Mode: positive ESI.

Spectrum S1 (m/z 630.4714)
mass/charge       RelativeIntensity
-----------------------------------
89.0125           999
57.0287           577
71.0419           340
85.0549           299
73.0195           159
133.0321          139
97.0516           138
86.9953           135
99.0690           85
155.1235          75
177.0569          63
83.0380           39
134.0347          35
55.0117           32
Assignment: Ion formula probably C31H68NO11+. A better scan would help confirm this. Much of the strong signal is not assigned to this ion. tR 2.4 min.

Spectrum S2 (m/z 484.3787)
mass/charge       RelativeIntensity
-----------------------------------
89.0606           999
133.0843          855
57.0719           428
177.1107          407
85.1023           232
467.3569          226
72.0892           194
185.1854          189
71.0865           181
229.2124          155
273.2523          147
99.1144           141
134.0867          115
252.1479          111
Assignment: Tentatively CCCCCCCCCCOCCOCCOCCOCCOCCOCCOCCO or a related isomer (C24H50O8, [M+NH4]+). Class: Organooxygen compounds. Estimated probability 0.65. tR 2.4 min.
Ranked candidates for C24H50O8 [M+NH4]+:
- CCCCCCCCCCOCCOCCOCCOCCOCCOCCOCCO, p=0.65
- something else, p=0.35
Peak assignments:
- 467.3569 C24H51O8+ (loss of NH3)
- 177.1107 C8H17O4+
- 133.0843 C6H13O3+
- 89.0606 C4H9O2+
- 85.1023 C6H13+
- 71.0865 C5H11+

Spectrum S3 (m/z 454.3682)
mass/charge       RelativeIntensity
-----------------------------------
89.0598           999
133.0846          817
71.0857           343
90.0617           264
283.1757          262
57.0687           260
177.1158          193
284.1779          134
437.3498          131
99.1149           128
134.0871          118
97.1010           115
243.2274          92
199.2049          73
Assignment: Ion C23H52NO7+, likely [M+NH4]+ of C23H48O7; structure open. A better scan would help confirm this. Estimated probability 0.91. tR 2.5 min.
Ranked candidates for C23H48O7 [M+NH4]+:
- CCCCCCCCCCCOCCOCCOCCOCCOCCOCCO, p=0.19
- something else, p=0.81
Peak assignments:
- 437.3498 C23H49O7+ (loss of NH3)
- 283.1757 C12H27O7+ (loss of C11H25N)
- 199.2049 C13H27O+
- 133.0846 C6H13O3+
- 99.1149 C7H15+
- 97.1010 C7H13+
- 89.0598 C4H9O2+
- 71.0857 C5H11+
- 57.0687 C4H9+

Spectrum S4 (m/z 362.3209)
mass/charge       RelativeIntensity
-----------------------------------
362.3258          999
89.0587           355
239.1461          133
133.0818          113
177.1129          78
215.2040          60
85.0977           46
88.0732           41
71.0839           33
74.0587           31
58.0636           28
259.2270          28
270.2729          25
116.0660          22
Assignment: By mass alone: 89.0587 C4H9O2+, 74.0587 C3H8NO+, 71.0839 C5H11+, 58.0636 C3H8N+. No confident formula. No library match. tR 2.2 min.

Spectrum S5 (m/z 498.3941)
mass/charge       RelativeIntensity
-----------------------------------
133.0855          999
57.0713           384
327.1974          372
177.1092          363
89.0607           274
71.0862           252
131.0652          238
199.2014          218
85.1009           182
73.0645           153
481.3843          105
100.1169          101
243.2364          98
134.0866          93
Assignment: Ion formula probably C32H52NO3+. Estimated probability 0.52. tR 2.5 min.
Peak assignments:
- 327.1974 C21H27O3+ (loss of C11H25N)
- 85.1009 C6H13+
- 73.0645 C4H9O+
- 71.0862 C5H11+
- 57.0713 C4H9+

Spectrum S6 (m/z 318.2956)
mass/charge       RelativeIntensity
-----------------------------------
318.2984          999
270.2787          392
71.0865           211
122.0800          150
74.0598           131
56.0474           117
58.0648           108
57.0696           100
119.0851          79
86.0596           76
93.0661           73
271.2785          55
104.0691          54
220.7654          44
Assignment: Ion formula probably C18H40NO3+. A better scan would help confirm this. Estimated probability 0.75. tR 2.3 min.
Peak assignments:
- 318.2984 precursor
- 270.2787 C17H36NO+ (loss of CH4O2)
- 122.0800 C4H12NO3+ (loss of C14H28)
- 119.0851 C9H11+ (loss of C9H29NO3)
- 104.0691 C4H10NO2+
- 86.0596 C4H8NO+
- 74.0598 C3H8NO+
- 71.0865 C5H11+
- 58.0648 C3H8N+
- 57.0696 C4H9+

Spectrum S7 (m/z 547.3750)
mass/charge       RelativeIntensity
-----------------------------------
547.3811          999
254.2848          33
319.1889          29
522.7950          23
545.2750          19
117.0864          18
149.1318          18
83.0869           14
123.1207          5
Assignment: Ion formula C27H56NaO9+; adduct and structure open. Another ion of the same compound would help confirm this. tR 2.5 min.

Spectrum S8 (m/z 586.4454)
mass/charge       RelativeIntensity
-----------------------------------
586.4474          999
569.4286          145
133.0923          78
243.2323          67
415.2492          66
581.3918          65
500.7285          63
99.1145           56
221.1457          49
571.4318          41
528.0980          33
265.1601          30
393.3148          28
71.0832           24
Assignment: Ion formula C29H64NO10+; adduct and structure open. A better scan would help confirm this. tR 2.5 min.

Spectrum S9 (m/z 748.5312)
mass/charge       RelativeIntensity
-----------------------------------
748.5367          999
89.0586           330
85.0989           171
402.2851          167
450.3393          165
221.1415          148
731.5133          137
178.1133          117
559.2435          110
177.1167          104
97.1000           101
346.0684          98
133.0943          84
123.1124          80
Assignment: Ion formula probably C36H78NO14+. A better scan would help confirm this. tR 2.3 min.

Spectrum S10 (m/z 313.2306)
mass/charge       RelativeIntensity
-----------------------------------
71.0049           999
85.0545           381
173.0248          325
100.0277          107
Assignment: Ion formula probably C16H34NaO4+. Another ion of the same compound would help confirm this. tR 2.4 min.

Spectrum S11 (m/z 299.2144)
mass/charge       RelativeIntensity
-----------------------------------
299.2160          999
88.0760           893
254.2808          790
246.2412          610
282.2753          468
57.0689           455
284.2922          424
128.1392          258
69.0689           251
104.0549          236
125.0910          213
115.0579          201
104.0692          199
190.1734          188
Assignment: By mass alone: 88.0760 C4H10NO+, 69.0689 C5H9+, 57.0689 C4H9+. No confident formula. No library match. tR 2.3 min.

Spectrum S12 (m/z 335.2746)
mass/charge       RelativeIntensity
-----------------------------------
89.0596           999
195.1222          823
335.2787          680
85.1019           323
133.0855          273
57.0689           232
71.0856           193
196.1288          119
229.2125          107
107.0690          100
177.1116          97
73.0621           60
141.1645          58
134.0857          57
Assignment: Tentatively 2-[2-[2-(2-decoxyethoxy)ethoxy]ethoxy]ethanol, CCCCCCCCCCOCCOCCOCCOCCO or a related isomer (C18H38O5, [M+H]+). Estimated probability 0.54. tR 2.4 min.
Ranked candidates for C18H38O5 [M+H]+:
- 2-[2-[2-(2-decoxyethoxy)ethoxy]ethoxy]ethanol, CCCCCCCCCCOCCOCCOCCOCCO, p=0.54
- 2-[2-[2-[2-(3-methylnonoxy)ethoxy]ethoxy]ethoxy]ethanol, CCCCCCC(C)CCOCCOCCOCCOCCO, p=0.06
- 2-[2-[2-[2-(2-methylnonoxy)ethoxy]ethoxy]ethoxy]ethanol, CCCCCCCC(C)COCCOCCOCCOCCO, p=0.03
- something else, p=0.37
Peak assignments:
- 335.2787 precursor
- 195.1222 C8H19O5+ (loss of C10H20)
- 141.1645 C10H21+ (loss of C8H18O5)
- 107.0690 C4H11O3+
- 85.1019 C6H13+
- 71.0856 C5H11+
- 57.0689 C4H9+

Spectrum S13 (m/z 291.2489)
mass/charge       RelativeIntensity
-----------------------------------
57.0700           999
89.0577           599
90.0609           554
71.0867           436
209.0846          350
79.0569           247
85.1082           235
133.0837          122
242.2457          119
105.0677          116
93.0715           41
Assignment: Ion formula C16H35O4+; adduct and structure open. A better scan would help confirm this. Much of the strong signal is not assigned to this ion. tR 2.4 min.

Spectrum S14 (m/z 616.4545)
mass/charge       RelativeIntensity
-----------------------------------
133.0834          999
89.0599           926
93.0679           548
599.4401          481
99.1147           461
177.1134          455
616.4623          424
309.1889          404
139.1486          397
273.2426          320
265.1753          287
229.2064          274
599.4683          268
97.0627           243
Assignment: Ion formula C30H66NO11+; adduct and structure open. A better scan would help confirm this. Estimated probability 0.91. tR 2.3 min.
Peak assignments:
- 616.4623 precursor
- 599.4401 C30H63O11+ (loss of NH3)
- 309.1889 C14H29O7+
- 273.2426 C16H33O3+
- 139.1486 C10H19+
- 93.0679 C7H9+
- 89.0599 C4H9O2+

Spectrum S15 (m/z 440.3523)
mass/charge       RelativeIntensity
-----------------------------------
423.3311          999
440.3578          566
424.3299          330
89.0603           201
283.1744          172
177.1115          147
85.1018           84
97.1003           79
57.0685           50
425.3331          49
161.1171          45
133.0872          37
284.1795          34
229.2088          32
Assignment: Tentatively CCCCCCCCCCOCCOCCOCCOCCOCCOCCO or a related isomer (C22H46O7, [M+NH4]+). Class: Organooxygen compounds. Estimated probability 0.60. tR 2.4 min.
Ranked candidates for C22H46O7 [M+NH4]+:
- CCCCCCCCCCOCCOCCOCCOCCOCCOCCO, p=0.60
- CC(C)CCCCCCCOCCOCCOCCOCCOCCOCCO, p=0.05
- CCCCCC(CCC)COCCOCCOCCOCCOCCOCCO, p=0.03
- something else, p=0.32
Peak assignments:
- 440.3578 precursor
- 423.3311 C22H47O7+ (loss of NH3)
- 283.1744 C12H27O7+ (loss of C10H23N)
- 177.1115 C8H17O4+
- 161.1171 C8H17O3+
- 97.1003 C7H13+
- 89.0603 C4H9O2+
- 85.1018 C6H13+
- 57.0685 C4H9+

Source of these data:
Species: Antarctic bacteria
Instrument: Agilent QTOF
Treatment: untreated control
Medium: ISP4
Project: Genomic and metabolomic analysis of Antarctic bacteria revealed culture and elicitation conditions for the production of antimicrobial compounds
Tags: Metabolome, Antarctic, Bacteria
Repository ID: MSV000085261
